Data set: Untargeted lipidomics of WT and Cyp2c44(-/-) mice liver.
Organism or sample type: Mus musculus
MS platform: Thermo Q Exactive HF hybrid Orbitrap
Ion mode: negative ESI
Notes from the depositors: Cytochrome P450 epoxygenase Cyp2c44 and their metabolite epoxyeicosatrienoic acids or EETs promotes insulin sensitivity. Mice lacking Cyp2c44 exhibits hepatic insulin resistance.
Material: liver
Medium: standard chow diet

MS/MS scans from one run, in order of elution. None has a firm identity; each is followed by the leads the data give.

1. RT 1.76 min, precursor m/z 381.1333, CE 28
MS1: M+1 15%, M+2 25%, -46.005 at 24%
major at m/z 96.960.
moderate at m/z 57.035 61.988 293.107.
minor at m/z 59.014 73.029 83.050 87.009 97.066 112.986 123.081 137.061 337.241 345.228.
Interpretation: Tentative composition C16H26ClO8-. This ion alone may not settle the call.

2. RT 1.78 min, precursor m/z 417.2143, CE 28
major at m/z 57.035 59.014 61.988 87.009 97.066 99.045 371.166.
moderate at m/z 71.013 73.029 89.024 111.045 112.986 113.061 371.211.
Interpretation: Tentative composition C20H33O9-. A better scan would help confirm this. The spectrum may be mixed.
Peak formulas, by exact mass: m/z 57.035 C3H5O-; m/z 59.014 C2H3O2-; m/z 71.013 C3H3O2-; m/z 73.029 C3H5O2-; m/z 87.009 C3H3O3-; m/z 89.024 C3H5O3-; m/z 97.066 C6H9O-; m/z 99.045 C5H7O2-; m/z 111.045 C6H7O2-; m/z 113.061 C6H9O2-

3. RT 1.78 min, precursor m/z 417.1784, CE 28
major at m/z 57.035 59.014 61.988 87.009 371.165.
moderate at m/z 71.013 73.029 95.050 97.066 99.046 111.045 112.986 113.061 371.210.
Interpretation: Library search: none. Candidate ion formulas, none certain: C20H25N4O6- (82% of fragment height). By mass alone: 113.061 C6H9O2-, 111.045 C6H7O2-, 99.046 C5H7O2-, 97.066 C6H9O-, 95.050 C6H7O-, 87.009 C3H3O3-, 73.029 C3H5O2-, 59.014 C2H3O2-, 57.035 C3H5O-. The spectrum may be mixed.

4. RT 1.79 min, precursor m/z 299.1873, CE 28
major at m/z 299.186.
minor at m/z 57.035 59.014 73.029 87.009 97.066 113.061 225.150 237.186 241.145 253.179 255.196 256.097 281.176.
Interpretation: Tentative composition C16H27O5-. The spectrum may be mixed.
Peak formulas, by exact mass: m/z 57.035 C3H5O-; m/z 59.014 C2H3O2-; m/z 73.029 C3H5O2-; m/z 87.009 C3H3O3-; m/z 97.066 C6H9O-; m/z 113.061 C6H9O2-; m/z 225.150 C13H21O3- (C3H6O2 lost); m/z 237.186 C15H25O2- (CH2O3 lost); m/z 241.145 C13H21O4- (C3H6O lost); m/z 281.176 C16H25O4- (H2O lost); m/z 299.186 C16H27O5- (precursor)

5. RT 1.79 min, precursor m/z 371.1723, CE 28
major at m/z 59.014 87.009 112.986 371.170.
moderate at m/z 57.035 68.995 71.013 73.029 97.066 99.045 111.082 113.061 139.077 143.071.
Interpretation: Tentative composition C18H27O8-. This ion alone may not settle the call. The spectrum may be mixed.
Peak formulas, by exact mass: m/z 57.035 C3H5O-; m/z 59.014 C2H3O2-; m/z 71.013 C3H3O2-; m/z 73.029 C3H5O2-; m/z 87.009 C3H3O3-; m/z 97.066 C6H9O-; m/z 99.045 C5H7O2-; m/z 111.082 C7H11O-; m/z 113.061 C6H9O2-; m/z 139.077 C8H11O2-; m/z 143.071 C7H11O3-; m/z 371.170 C18H27O8- (precursor)

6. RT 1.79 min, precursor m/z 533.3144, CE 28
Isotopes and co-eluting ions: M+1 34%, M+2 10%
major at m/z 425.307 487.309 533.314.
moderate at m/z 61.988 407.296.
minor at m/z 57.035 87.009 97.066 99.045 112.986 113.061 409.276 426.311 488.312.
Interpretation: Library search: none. Formula: undetermined. Precursor loses CH2O2 to 487.309. By mass alone: 99.045 C5H7O2-, 97.066 C6H9O-, 57.035 C3H5O-.

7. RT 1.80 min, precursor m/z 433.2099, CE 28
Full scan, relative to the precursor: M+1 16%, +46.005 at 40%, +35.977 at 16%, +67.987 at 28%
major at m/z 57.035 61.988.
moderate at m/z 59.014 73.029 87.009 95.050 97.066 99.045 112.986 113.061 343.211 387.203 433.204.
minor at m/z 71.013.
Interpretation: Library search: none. Candidate ion formulas, none certain: C21H29N4O6- (88% of fragment height). Under C21H29N4O6-: fragment formulas: 387.203 C20H27N4O4-, 113.061 C6H9O2-, 99.045 C5H7O2-, 97.066 C6H9O-, 95.050 C6H7O-, 87.009 C3H3O3-, 73.029 C3H5O2-, 71.013 C3H3O2-, 59.014 C2H3O2-, 57.035 C3H5O-. Precursor loses CH2O2 to 387.203.

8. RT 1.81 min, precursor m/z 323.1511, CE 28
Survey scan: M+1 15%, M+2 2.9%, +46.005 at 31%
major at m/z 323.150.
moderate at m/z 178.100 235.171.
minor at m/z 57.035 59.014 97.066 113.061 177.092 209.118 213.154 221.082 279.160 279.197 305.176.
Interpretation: Tentative composition C17H23O6-. This ion alone may not settle the call.
Peak formulas, by exact mass: m/z 57.035 C3H5O-; m/z 59.014 C2H3O2-; m/z 97.066 C6H9O-; m/z 113.061 C6H9O2-; m/z 177.092 C11H13O2-; m/z 178.100 C11H14O2-•; m/z 209.118 C12H17O3-; m/z 221.082 C12H13O4-; m/z 235.171 C15H23O2- (C2O4 lost); m/z 279.160 C16H23O4- (CO2 lost); m/z 323.150 C17H23O6- (precursor)

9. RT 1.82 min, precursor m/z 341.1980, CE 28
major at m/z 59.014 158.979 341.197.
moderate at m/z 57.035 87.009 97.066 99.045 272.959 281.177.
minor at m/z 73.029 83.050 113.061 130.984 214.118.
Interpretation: Tentative composition C18H29O6-. A better scan would help confirm this. The spectrum may be mixed.
Peak formulas, by exact mass: m/z 57.035 C3H5O-; m/z 59.014 C2H3O2-; m/z 73.029 C3H5O2-; m/z 83.050 C5H7O-; m/z 87.009 C3H3O3-; m/z 97.066 C6H9O-; m/z 99.045 C5H7O2-; m/z 113.061 C6H9O2-; m/z 281.177 C16H25O4- (C2H4O2 lost); m/z 341.197 C18H29O6- (precursor)

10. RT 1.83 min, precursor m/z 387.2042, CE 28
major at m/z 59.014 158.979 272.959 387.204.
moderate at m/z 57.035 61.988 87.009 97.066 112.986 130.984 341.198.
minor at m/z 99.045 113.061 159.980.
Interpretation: Tentative composition C19H31O8-. This ion alone may not settle the call. The spectrum may be mixed.

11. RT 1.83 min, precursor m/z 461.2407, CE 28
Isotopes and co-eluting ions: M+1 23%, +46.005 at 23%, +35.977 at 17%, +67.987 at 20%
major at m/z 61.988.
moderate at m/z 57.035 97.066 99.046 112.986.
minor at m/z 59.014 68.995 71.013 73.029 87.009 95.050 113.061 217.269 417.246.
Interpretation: Tentative composition C22H37O10-.
Peak formulas, by exact mass: m/z 57.035 C3H5O-; m/z 59.014 C2H3O2-; m/z 71.013 C3H3O2-; m/z 73.029 C3H5O2-; m/z 87.009 C3H3O3-; m/z 95.050 C6H7O-; m/z 97.066 C6H9O-; m/z 99.046 C5H7O2-; m/z 113.061 C6H9O2-

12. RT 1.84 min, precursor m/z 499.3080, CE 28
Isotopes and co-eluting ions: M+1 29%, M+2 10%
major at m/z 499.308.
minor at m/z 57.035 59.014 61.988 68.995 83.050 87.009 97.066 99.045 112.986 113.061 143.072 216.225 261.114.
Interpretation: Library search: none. Formula: undetermined. By mass alone: 143.072 C7H11O3-, 113.061 C6H9O2-, 99.045 C5H7O2-, 97.066 C6H9O-, 87.009 C3H3O3-, 59.014 C2H3O2-, 57.035 C3H5O-.

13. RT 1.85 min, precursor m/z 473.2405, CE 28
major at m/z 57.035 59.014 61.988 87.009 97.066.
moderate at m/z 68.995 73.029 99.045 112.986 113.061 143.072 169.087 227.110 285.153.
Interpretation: Tentative composition C23H37O10-. The spectrum may be mixed.
Peak formulas, by exact mass: m/z 57.035 C3H5O-; m/z 59.014 C2H3O2-; m/z 73.029 C3H5O2-; m/z 87.009 C3H3O3-; m/z 97.066 C6H9O-; m/z 99.045 C5H7O2-; m/z 113.061 C6H9O2-; m/z 143.072 C7H11O3-; m/z 169.087 C9H13O3-

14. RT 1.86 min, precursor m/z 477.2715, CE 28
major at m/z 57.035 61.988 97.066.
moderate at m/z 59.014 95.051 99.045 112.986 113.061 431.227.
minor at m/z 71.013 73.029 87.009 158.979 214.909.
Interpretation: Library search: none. Formula: undetermined. By mass alone: 113.061 C6H9O2-, 99.045 C5H7O2-, 97.066 C6H9O-, 95.051 C6H7O-, 87.009 C3H3O3-, 73.029 C3H5O2-, 59.014 C2H3O2-, 57.035 C3H5O-. The spectrum may be mixed.

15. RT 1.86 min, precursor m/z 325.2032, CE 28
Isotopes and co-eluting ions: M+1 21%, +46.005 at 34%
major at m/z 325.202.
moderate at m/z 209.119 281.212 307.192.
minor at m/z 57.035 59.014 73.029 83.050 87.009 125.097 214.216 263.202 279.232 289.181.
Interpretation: C18H29O5-; most likely C18H30O5 as [M-H]-. No structure assigned.
Peak formulas, by exact mass: m/z 57.035 C3H5O-; m/z 59.014 C2H3O2-; m/z 73.029 C3H5O2-; m/z 83.050 C5H7O-; m/z 87.009 C3H3O3-; m/z 125.097 C8H13O-; m/z 209.119 C12H17O3-; m/z 263.202 C17H27O2- (CH2O3 lost); m/z 281.212 C17H29O3- (CO2 lost); m/z 289.181 C18H25O3- (2 H2O lost); m/z 307.192 C18H27O4- (H2O lost); m/z 325.202 C18H29O5- (precursor)
